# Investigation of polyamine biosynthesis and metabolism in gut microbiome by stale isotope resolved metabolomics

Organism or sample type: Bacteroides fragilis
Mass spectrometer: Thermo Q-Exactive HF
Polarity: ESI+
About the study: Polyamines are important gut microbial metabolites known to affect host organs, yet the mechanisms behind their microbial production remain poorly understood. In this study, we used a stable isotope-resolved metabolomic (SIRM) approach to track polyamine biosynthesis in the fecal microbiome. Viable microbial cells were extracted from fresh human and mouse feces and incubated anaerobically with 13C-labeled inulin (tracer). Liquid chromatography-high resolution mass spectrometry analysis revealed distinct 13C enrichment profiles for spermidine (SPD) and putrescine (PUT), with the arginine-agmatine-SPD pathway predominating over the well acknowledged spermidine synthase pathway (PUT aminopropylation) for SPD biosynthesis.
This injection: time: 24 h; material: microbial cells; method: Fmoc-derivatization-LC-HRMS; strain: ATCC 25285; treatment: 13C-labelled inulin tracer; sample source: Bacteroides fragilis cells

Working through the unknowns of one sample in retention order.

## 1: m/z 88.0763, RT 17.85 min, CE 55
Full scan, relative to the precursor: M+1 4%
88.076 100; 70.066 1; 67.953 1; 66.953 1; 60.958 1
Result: Ion formula probably C4H10NO+.

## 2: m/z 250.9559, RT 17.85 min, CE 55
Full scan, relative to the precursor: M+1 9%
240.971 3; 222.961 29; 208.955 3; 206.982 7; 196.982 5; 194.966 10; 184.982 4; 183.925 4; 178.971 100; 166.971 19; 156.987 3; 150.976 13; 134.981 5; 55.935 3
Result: Likely inorganic or metal-containing ion. Estimated probability 0.80.

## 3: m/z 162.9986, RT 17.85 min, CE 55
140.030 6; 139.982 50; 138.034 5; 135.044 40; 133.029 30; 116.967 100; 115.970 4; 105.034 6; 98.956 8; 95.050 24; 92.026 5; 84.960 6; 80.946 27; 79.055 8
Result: No confident match or formula. The spectrum may be mixed.

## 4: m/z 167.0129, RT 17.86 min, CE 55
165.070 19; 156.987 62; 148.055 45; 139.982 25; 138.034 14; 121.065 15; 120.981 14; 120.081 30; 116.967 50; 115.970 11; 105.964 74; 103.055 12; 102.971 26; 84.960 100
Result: Likely inorganic or metal-containing ion. Estimated probability 0.80.

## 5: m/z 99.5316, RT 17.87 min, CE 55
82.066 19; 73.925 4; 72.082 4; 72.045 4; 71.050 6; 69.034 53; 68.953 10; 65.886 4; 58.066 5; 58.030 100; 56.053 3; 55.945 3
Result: No annotation. The spectrum may be mixed.

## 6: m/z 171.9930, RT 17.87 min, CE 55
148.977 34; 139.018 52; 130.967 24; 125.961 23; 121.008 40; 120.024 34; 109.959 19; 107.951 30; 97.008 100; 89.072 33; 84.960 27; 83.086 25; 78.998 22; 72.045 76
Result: Not annotated. The spectrum may be mixed.

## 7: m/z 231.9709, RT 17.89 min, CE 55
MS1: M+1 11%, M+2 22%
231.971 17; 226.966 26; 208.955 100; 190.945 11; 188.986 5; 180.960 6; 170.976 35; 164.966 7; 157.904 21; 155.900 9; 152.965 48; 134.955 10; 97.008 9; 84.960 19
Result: Likely inorganic or metal-containing ion. Estimated probability 0.80.

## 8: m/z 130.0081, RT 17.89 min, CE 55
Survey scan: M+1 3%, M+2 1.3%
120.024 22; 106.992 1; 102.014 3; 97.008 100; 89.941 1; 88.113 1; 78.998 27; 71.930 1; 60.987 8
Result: Reads as aluminium adduct ion (AlC3H5NO3+). Estimated probability 0.52.

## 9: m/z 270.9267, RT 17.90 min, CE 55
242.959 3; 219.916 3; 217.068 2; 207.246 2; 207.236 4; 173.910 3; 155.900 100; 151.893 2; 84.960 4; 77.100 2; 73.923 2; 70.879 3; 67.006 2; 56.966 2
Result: Likely inorganic or metal-containing ion. Estimated probability 0.80.

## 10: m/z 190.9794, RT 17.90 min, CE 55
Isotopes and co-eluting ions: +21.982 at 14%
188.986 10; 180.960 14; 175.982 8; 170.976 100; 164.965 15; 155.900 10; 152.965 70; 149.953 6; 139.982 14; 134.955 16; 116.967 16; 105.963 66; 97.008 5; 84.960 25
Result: Likely inorganic or metal-containing ion. Estimated probability 0.80.

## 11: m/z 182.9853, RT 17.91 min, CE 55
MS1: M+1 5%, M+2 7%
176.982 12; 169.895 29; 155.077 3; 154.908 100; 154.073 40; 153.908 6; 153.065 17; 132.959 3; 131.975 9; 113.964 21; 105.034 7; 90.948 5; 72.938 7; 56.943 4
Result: Likely inorganic or metal-containing ion. Estimated probability 0.80.

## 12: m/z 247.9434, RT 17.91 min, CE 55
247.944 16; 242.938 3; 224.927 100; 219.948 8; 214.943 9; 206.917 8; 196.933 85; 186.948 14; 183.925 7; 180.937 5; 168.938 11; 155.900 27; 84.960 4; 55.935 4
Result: Likely inorganic or metal-containing ion. Estimated probability 0.80.

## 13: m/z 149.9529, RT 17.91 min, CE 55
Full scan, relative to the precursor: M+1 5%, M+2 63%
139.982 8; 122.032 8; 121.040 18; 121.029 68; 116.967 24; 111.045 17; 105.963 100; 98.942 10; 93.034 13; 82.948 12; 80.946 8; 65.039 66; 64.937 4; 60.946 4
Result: Losses from the precursor: CO2 to 105.963.

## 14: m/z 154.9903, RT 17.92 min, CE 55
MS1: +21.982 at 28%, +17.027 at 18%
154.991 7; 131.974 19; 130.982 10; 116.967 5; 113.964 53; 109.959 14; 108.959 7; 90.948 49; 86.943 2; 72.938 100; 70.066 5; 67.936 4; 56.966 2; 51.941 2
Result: Likely inorganic or metal-containing ion. Estimated probability 0.80.

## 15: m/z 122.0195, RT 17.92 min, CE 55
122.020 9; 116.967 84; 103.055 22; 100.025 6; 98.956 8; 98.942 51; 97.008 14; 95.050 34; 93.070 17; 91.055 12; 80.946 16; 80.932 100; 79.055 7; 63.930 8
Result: No confident match or formula. The spectrum may be mixed.

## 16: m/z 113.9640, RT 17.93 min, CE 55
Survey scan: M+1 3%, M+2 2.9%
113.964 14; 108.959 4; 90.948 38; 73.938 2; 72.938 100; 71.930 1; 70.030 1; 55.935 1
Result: Reads as iron adduct ion (FeC2H4NO+). Estimated probability 0.97.

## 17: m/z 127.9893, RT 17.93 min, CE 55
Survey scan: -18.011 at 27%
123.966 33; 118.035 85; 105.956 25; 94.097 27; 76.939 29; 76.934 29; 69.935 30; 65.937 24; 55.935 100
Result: Likely inorganic or metal-containing ion. Estimated probability 0.65.

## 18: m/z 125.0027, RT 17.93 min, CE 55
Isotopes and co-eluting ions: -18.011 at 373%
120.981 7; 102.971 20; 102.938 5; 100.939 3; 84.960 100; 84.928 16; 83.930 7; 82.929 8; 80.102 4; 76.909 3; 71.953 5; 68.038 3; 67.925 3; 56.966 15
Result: Likely inorganic or metal-containing ion. Estimated probability 0.80.

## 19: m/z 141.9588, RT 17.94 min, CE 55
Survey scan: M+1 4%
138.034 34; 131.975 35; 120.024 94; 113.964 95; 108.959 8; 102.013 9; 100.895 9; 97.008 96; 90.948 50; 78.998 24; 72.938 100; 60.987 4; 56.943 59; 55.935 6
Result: Reads as iron adduct ion (FeC3H4NO2+). Estimated probability 0.95.

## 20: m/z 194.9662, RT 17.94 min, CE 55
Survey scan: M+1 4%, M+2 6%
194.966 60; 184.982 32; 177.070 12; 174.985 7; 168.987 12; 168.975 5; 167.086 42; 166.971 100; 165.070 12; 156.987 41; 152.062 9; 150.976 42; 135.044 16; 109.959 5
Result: Losses from the precursor: CO to 166.971, CO2 to 150.976.

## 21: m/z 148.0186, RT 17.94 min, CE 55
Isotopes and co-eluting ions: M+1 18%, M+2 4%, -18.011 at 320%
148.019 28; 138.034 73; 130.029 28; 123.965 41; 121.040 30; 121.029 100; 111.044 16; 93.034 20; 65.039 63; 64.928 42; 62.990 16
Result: Fragments with one fitting formula: 65.039 C5H5+.

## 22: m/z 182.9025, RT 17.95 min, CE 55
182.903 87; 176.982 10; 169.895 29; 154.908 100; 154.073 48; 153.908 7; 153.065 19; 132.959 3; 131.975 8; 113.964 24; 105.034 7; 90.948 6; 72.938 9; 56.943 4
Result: Likely inorganic or metal-containing ion. Estimated probability 0.80. The spectrum may be mixed.

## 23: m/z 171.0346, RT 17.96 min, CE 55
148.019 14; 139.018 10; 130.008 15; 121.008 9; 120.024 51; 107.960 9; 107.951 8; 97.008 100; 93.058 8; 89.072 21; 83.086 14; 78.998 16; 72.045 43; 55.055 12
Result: Not annotated.

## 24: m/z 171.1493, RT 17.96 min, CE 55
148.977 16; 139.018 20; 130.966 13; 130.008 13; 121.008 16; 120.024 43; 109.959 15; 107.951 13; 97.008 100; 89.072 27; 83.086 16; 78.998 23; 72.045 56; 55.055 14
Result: Ion C9H19N2O+, likely [M+H]+ of C9H18N2O; structure open. Some main peaks are unassigned, so the spectrum may be mixed. The spectrum may be mixed.

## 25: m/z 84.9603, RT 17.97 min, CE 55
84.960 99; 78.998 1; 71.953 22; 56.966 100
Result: Likely inorganic or metal-containing ion. Estimated probability 0.80.

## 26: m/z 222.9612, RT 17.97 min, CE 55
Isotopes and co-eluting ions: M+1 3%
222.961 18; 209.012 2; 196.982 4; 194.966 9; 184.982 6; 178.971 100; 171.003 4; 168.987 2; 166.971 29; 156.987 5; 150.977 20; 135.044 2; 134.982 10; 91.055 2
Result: Likely inorganic or metal-containing ion. Estimated probability 0.80.

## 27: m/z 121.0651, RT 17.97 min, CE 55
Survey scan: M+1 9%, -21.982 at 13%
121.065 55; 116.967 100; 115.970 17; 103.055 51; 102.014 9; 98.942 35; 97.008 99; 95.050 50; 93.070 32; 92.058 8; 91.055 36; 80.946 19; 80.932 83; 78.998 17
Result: Ion formula C8H9O+; adduct and structure open. Some main peaks are unassigned, so the spectrum may be mixed.

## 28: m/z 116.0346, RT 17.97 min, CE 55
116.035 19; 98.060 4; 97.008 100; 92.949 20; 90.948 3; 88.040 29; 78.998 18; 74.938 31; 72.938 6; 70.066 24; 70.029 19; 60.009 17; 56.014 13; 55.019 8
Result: Ion formula probably C4H6NO3+. This spectrum alone may not be enough to confirm it. Some main peaks are unassigned, so the spectrum may be mixed.

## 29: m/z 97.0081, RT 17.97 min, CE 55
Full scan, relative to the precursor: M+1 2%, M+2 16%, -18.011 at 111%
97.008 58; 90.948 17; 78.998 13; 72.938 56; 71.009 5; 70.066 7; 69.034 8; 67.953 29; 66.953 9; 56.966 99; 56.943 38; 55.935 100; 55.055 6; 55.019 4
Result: Likely inorganic or metal-containing ion. Estimated probability 0.80.
